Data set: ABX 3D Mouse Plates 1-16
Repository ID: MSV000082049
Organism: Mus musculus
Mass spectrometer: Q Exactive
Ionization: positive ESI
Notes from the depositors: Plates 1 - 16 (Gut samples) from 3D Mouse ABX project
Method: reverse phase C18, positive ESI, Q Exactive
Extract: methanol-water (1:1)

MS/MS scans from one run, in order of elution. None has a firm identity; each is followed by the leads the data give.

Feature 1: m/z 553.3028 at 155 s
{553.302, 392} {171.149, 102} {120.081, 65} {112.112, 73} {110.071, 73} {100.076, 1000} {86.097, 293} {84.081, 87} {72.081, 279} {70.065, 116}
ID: Fragments with one fitting formula: 100.076 C5H10NO+, 86.097 C5H12N+, 72.081 C4H10N+. Commonly read as 86.097 (leucine or isoleucine immonium), though other structures fit. Formula: undetermined. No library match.

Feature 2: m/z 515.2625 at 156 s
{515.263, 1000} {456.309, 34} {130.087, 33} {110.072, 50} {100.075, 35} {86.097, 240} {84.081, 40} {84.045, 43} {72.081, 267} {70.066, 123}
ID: Tentatively O=C1C2c3cc(ccc3OC2c2ccc(O)cc2)C2CC(O)=NCCCN1CCCCNCCCN2 or a related isomer (C28H36N4O4, [M+Na]+). Another ion of the same compound would help confirm this. Confidence 0.51.

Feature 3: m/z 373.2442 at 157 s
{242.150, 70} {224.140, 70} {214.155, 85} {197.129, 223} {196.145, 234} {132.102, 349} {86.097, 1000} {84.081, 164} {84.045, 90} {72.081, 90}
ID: Tentatively Gln-Leu-Ile, CCC(C)C(NC(=O)C(CC(C)C)NC(=O)C(N)CCC(N)=O)C(=O)O or a related isomer (C17H32N4O5, [M+H]+). Confidence 0.52.
Possible structures for C17H32N4O5 [M+H]+ (probability): 0.08 Gln-Ile-Leu, CCC(C)C(NC(=O)C(N)CCC(N)=O)C(=O)NC(CC(C)C)C(=O)O; 0.05 Gln-Leu-Ile, CCC(C)C(NC(=O)C(CC(C)C)NC(=O)C(N)CCC(N)=O)C(=O)O; 0.05 Gln-Leu-Leu, CC(C)CC(NC(=O)C(CC(C)C)NC(=O)C(N)CCC(N)=O)C(=O)O; 0.82 none of these
